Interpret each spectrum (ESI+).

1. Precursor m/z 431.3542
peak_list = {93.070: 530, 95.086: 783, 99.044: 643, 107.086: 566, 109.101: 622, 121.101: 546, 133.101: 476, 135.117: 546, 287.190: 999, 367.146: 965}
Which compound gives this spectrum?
Composition C28H47O3+; not identified further. Estimated probability 0.98. Retention 338 s.

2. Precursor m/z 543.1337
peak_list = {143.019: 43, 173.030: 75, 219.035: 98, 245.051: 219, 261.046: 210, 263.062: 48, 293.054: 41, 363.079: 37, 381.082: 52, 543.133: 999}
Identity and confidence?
Candidate ion formulas, none certain: C17H28N4O14P+ (score 0.27, explains 83%). Losses from the precursor: C6H10O5 to 381.082. Retention 21 s.

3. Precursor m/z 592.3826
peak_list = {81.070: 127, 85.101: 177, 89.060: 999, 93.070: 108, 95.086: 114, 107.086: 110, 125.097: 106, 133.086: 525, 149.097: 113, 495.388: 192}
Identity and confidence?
Candidate ion formulas, none certain: C31H55NNaO8+ (score 0.11, explains 95%). Fragments with one fitting formula: 133.086 C6H13O3+, 95.086 C7H11+, 89.060 C4H9O2+, 85.101 C6H13+, 81.070 C6H9+. Retention 363 s.

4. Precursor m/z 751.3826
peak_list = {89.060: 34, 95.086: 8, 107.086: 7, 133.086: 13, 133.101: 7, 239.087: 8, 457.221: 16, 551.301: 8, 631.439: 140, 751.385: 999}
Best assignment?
Fragments with one fitting formula: 133.086 C6H13O3+, 107.086 C8H11+, 95.086 C7H11+, 89.060 C4H9O2+. Retention 371 s.

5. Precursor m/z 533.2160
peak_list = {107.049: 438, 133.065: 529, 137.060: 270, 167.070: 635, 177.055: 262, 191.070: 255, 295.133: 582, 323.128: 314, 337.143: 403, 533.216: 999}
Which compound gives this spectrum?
Candidate ion formulas, none certain: C31H33O8+ (score 0.28, explains 95%). Fragments with one fitting formula: 107.049 C7H7O+. Retention 307 s.

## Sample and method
Organism listed for the study: Homo sapiens
Instrument: Q Exactive
Material: surface swab
Setting: house
Extract: ethanol
Project: Homechem LCMS data
